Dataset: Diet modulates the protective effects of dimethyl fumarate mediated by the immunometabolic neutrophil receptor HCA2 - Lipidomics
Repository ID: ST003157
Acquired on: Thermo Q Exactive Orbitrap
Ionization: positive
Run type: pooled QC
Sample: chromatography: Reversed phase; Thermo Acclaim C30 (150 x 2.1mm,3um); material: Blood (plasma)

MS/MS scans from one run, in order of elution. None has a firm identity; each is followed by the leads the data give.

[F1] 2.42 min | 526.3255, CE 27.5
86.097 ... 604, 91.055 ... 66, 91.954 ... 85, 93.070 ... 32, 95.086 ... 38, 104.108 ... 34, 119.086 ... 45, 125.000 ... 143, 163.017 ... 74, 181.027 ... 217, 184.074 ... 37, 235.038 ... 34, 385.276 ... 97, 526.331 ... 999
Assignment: Tentative formulas, best first: C28H49NO6P+ (91% of fragment height). Fragments with one fitting formula: 119.086 C9H11+, 104.108 C5H14NO+, 95.086 C7H11+, 93.070 C7H9+, 91.055 C7H7+, 86.097 C5H12N+.

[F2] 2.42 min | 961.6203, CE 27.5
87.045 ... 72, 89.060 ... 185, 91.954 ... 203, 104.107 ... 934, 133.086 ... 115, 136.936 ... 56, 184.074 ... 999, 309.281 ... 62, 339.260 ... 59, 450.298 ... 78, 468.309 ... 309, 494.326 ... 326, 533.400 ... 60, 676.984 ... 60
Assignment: Fragments with one fitting formula: 104.107 C5H14NO+, 89.060 C4H9O2+, 87.045 C4H7O2+.

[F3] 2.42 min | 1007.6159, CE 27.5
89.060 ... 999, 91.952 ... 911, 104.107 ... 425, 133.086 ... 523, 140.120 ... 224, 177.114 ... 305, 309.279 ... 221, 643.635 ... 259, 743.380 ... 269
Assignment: Fragments with one fitting formula: 104.107 C5H14NO+, 89.060 C4H9O2+.

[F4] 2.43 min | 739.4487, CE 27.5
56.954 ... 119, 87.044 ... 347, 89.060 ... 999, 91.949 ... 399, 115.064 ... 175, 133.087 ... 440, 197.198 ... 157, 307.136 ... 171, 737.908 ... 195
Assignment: Fragments with one fitting formula: 133.087 C6H13O3+, 89.060 C4H9O2+, 87.044 C4H7O2+. The spectrum may be mixed.

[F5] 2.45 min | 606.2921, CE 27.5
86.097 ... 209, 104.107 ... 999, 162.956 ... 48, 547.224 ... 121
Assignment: Tentatively the lipid LPC 22:6 (C30H50NO7P, [M+K]+). Another ion of the same compound would help confirm this.
Peak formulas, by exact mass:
86.097 = C5H12N+
104.107 = C5H14NO+
162.956 = C2H5KO4P+
547.224 = C27H41KO7P+ (loss of C3H9N)

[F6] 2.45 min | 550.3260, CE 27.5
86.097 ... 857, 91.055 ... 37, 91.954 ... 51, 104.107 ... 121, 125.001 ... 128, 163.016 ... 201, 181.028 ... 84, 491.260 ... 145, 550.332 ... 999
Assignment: Ion formula probably C30H49NO6P+.
Peak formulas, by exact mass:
86.097 = C5H12N+
91.055 = C7H7+
104.107 = C5H14NO+
125.001 = C2H6O4P+
163.016 = C5H8O4P+
181.028 = C5H10O5P+
491.260 = C27H40O6P+ (loss of C3H9N)
550.332 = precursor
Chance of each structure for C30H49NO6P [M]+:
CCC=CCC=CCC=CCC=CCC=CCC=CCCC(=O)OCC1COP(=O)(OCC[N+](C)(C)C)O1 (in silico), p=0.09
other, p=0.91

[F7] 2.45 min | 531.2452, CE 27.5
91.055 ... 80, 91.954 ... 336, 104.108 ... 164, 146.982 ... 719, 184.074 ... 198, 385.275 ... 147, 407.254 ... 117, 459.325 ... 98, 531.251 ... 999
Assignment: Fragments with one fitting formula: 104.108 C5H14NO+, 91.055 C7H7+.

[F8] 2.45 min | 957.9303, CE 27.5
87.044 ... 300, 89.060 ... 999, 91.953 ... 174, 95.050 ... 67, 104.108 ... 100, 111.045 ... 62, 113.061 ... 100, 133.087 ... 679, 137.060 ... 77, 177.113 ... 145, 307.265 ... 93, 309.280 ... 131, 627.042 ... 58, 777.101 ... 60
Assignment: Fragments with one fitting formula: 113.061 C6H9O2+, 104.108 C5H14NO+, 89.060 C4H9O2+, 87.044 C4H7O2+. The spectrum may be mixed.

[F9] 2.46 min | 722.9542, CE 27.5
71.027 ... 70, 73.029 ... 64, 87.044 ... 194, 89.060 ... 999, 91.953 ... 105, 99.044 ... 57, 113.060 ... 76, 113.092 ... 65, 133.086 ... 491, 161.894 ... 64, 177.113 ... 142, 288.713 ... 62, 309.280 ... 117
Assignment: Fragments with one fitting formula: 89.060 C4H9O2+, 87.044 C4H7O2+, 73.029 C3H5O2+.

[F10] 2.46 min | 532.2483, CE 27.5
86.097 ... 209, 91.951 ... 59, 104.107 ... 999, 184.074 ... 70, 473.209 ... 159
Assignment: Fragments with one fitting formula: 104.107 C5H14NO+, 86.097 C5H12N+. The spectrum may be mixed.

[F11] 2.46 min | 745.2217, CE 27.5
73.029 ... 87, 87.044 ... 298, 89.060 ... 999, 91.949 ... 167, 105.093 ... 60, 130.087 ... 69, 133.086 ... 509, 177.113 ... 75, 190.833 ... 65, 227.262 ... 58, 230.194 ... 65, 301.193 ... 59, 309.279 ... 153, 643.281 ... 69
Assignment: Fragments with one fitting formula: 130.087 C6H12NO2+, 89.060 C4H9O2+, 87.044 C4H7O2+, 73.029 C3H5O2+.

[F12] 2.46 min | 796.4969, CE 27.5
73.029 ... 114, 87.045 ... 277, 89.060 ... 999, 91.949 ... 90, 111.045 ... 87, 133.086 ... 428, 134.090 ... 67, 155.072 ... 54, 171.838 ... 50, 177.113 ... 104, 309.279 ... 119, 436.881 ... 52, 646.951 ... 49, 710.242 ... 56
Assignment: Fragments with one fitting formula: 155.072 C8H11O3+, 111.045 C6H7O2+, 89.060 C4H9O2+, 87.045 C4H7O2+, 73.029 C3H5O2+. The spectrum may be mixed.

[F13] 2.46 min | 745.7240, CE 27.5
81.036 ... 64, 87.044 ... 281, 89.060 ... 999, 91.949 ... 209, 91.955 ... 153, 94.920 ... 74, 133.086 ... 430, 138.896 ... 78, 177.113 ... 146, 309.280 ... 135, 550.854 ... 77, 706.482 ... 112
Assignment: Fragments with one fitting formula: 89.060 C4H9O2+, 87.044 C4H7O2+. The spectrum may be mixed.

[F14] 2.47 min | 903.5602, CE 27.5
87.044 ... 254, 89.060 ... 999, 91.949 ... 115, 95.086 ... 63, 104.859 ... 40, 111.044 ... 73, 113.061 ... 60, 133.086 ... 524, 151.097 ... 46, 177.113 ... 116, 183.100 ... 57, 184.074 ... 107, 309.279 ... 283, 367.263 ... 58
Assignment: Fragments with one fitting formula: 113.061 C6H9O2+, 95.086 C7H11+, 89.060 C4H9O2+, 87.044 C4H7O2+. The spectrum may be mixed.

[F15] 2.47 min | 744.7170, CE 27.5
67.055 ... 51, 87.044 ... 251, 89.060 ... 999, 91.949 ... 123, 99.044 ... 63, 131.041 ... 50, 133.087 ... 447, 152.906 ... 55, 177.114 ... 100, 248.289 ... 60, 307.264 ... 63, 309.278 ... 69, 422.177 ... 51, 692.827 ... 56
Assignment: Fragments with one fitting formula: 89.060 C4H9O2+, 87.044 C4H7O2+, 67.055 C5H7+.
